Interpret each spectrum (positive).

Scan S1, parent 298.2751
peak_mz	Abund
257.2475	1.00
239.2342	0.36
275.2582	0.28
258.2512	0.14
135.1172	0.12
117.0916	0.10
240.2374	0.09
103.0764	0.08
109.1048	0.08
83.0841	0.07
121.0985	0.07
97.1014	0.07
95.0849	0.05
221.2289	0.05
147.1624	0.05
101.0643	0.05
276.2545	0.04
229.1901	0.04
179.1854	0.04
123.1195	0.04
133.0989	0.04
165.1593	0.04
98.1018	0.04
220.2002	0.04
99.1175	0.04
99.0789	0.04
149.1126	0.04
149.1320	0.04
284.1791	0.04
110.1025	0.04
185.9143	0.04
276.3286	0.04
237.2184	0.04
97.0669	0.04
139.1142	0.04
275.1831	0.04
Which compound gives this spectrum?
Best ion formula, uncertain: C18H36NO2+. This scan alone may not settle the call. Confidence 0.83. Retention 7.7 min.
Assigned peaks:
- 95.0849: C7H11+
- 97.1014: C7H13+
- 103.0764: C5H11O2+ (loss of C13H25N)
- 117.0916: C6H13O2+ (loss of C12H23N)
- 123.1195: C9H15+ (loss of C9H21NO2)
- 135.1172: C10H15+ (loss of C8H21NO2)
- 221.2289: C16H29+ (loss of C2H7NO2)
- 257.2475: C16H33O2+ (loss of C2H3N)

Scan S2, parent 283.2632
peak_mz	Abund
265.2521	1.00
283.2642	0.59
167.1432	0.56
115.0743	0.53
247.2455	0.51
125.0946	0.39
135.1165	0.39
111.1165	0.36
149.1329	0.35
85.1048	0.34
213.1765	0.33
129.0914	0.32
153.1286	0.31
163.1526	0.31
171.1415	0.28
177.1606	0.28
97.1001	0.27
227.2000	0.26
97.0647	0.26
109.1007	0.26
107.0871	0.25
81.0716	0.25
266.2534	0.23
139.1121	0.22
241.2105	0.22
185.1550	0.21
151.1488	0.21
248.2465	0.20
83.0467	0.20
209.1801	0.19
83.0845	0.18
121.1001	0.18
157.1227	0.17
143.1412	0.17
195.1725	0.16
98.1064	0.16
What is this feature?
Ion formula C18H35O2+; adduct and structure open. Retention 7.7 min.

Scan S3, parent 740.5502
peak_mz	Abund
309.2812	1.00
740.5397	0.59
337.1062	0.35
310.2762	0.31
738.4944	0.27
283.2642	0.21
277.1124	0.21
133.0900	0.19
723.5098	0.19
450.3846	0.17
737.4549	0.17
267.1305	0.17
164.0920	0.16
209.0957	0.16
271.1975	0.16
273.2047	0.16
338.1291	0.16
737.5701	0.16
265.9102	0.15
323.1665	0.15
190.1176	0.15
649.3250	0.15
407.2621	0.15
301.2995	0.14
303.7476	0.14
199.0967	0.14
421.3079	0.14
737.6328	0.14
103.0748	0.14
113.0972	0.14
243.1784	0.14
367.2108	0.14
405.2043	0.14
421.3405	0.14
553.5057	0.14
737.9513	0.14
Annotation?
Ranked ion formulas (unconfirmed): C38H79NO10P+ (73% of fragment height); C45H74NO7+ (73% of fragment height). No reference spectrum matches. Retention 7.7 min.

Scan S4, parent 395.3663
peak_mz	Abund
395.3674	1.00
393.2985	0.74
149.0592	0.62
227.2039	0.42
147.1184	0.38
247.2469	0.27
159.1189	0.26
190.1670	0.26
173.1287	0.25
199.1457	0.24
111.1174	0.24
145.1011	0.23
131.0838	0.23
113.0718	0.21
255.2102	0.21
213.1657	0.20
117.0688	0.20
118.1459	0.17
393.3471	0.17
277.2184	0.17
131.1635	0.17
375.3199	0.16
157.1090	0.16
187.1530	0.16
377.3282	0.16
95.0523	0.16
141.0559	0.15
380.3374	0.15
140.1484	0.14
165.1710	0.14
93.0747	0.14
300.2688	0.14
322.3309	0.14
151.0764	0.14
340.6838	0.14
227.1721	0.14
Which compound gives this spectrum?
By mass alone: 159.1189 C12H15+, 147.1184 C11H15+, 111.1174 C8H15+. Formula: undetermined. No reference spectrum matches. Retention 7.8 min.

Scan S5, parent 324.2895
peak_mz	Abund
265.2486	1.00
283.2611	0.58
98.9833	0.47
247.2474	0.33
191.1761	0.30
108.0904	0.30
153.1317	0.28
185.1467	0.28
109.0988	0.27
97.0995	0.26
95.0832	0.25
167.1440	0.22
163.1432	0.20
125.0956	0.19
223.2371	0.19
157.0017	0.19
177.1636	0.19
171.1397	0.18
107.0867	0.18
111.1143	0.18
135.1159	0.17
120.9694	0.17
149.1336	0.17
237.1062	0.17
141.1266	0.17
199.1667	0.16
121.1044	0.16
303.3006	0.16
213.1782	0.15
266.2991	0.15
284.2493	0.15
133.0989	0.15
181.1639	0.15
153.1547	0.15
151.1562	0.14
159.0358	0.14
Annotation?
Best ion formula, uncertain: C20H38NO2+. This scan alone may not settle the call. Some main peaks are unassigned, so the spectrum may be mixed. Retention 7.8 min.

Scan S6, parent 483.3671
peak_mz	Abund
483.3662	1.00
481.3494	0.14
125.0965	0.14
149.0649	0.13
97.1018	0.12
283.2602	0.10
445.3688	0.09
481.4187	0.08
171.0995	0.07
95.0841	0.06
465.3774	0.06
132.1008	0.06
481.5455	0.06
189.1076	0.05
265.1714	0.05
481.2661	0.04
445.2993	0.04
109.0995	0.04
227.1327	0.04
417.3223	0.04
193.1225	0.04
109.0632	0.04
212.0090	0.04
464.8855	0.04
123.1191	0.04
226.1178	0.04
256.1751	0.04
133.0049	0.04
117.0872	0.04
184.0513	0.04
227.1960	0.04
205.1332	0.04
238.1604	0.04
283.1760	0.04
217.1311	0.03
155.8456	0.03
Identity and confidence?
By mass alone: 123.1191 C9H15+, 97.1018 C7H13+. Formula: undetermined. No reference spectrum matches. Retention 7.8 min.

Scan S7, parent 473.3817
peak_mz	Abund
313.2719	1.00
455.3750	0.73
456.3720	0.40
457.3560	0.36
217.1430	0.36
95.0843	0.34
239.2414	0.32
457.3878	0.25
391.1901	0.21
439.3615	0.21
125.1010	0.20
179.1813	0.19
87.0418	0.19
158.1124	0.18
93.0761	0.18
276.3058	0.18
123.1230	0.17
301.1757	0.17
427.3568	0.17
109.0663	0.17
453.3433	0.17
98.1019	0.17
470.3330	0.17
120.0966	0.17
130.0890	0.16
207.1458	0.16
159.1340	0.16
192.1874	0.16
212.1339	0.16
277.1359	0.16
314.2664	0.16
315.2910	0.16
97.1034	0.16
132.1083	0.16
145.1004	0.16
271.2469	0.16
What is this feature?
Best ion formula, uncertain: C27H53O6+. This scan alone may not settle the call. Retention 7.9 min.

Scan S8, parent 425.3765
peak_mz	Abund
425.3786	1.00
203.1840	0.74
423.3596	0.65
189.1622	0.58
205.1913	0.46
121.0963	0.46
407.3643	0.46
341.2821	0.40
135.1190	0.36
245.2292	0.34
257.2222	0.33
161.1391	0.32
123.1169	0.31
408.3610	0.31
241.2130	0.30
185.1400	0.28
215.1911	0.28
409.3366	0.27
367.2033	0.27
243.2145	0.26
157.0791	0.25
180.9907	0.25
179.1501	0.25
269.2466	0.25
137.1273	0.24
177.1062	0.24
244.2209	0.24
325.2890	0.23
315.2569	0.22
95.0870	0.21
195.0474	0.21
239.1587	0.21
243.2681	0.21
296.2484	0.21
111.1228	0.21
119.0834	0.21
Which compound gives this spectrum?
Best ion formula, uncertain: C30H49O+. This scan alone may not settle the call. Some main peaks are unassigned, so the spectrum may be mixed. Retention 8.0 min.

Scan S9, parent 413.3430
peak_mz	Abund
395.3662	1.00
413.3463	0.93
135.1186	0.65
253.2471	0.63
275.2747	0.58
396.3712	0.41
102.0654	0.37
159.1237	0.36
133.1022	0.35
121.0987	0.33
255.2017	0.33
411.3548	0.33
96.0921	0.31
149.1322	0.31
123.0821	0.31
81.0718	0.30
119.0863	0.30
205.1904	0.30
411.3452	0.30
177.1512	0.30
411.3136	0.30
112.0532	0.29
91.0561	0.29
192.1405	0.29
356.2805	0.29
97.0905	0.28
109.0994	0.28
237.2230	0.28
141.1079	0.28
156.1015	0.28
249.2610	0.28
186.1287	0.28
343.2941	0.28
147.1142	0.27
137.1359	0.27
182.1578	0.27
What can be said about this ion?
Best ion formula, uncertain: C28H45O2+. This scan alone may not settle the call. Some main peaks are unassigned, so the spectrum may be mixed. Retention 8.0 min.

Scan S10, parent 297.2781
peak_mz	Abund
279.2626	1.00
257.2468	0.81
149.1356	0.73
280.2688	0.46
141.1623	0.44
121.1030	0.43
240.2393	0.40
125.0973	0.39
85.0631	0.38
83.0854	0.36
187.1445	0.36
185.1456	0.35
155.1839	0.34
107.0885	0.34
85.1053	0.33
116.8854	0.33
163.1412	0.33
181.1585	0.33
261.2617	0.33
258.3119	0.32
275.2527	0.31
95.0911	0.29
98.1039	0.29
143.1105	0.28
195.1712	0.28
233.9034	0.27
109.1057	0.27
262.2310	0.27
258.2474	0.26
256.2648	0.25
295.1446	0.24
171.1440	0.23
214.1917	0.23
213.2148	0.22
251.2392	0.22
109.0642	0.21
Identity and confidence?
Best ion formula, uncertain: C19H37O2+. This scan alone may not settle the call. Some main peaks are unassigned, so the spectrum may be mixed. Retention 8.1 min.

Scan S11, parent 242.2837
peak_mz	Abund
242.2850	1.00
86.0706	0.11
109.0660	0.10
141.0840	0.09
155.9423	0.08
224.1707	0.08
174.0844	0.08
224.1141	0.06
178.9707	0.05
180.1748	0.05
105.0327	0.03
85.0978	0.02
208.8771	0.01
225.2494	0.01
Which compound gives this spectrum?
Best ion formula, uncertain: C16H36N+. This scan alone may not settle the call. Retention 8.5 min.

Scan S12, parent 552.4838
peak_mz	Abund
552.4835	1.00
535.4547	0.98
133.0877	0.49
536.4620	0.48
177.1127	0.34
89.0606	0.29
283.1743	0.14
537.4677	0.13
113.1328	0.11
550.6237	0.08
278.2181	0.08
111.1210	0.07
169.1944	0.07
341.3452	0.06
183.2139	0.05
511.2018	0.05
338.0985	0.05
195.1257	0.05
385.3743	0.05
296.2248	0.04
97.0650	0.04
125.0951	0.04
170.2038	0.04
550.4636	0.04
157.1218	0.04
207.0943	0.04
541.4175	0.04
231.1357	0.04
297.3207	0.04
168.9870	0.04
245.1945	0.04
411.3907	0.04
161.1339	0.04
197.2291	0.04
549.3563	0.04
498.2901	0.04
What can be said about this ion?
Ion formula C30H66NO7+; adduct and structure open. Confidence 0.98. Retention 8.6 min.
Assigned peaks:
- 97.0650: C6H9O+
- 113.1328: C8H17+
- 161.1339: C12H17+
- 183.2139: C13H27+
- 195.1257: C8H19O5+
- 197.2291: C14H29+
- 245.1945: C17H25O+
- 296.2248: C17H30NO3+
- 297.3207: C20H41O+
- 536.4620: C29H62NO7+ (loss of CH4)
- 552.4835: C30H66NO7+ precursor

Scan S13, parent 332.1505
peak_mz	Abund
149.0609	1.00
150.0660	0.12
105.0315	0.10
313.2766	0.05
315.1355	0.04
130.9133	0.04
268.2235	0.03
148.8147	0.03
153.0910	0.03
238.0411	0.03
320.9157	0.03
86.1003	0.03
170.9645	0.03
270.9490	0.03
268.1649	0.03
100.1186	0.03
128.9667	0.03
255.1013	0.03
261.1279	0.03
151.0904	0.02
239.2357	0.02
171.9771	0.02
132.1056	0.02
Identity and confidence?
[M+NH4]+ of C18H18O5, probably Diethylene glycol dibenzoate, O=C(OCCOCCOC(=O)c1ccccc1)c1ccccc1. This scan alone may not settle the call. Confidence 0.73. Retention 8.7 min.
Ranked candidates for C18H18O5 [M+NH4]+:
- Diethylene glycol dibenzoate, O=C(OCCOCCOC(=O)c1ccccc1)c1ccccc1, p=0.73
- not listed, p=0.27
Assigned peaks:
- 149.0609: C9H9O2+ (loss of C9H13NO3)

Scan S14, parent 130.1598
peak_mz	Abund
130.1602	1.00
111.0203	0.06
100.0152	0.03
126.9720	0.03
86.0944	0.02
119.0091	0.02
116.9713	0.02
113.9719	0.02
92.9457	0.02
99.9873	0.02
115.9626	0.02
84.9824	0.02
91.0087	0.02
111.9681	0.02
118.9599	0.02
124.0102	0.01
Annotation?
Best ion formula, uncertain: C8H20N+. Retention 10.0 min.

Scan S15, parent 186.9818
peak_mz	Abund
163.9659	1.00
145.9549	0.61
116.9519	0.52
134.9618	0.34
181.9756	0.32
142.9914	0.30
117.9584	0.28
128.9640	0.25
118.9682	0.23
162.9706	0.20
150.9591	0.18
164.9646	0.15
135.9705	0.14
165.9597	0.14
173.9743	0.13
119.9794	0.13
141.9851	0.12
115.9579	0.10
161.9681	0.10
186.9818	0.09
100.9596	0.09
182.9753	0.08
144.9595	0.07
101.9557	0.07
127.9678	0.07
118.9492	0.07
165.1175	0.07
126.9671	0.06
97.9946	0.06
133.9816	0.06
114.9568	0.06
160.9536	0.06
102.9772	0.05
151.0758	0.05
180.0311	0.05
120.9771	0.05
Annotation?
Likely inorganic or metal-containing ion. Confidence 0.80. Retention 10.0 min.

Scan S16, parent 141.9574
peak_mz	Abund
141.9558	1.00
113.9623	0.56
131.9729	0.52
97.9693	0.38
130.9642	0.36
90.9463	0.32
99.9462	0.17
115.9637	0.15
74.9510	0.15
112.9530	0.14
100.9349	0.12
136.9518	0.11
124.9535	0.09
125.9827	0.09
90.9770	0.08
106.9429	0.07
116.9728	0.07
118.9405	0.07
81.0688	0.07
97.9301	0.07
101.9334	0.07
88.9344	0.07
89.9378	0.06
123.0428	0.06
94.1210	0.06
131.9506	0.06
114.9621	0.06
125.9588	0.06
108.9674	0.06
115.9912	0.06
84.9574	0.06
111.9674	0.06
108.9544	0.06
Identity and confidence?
Likely inorganic or metal-containing ion. Confidence 0.80. Retention 10.0 min.

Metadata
Species: Homo sapiens
Acquired on: maXis
Preparation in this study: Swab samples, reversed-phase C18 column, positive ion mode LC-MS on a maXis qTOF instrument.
Run details: method: C18 column, positive mode, maXis; material: swab, eye
Project: Surferbiome Morocco
Accession: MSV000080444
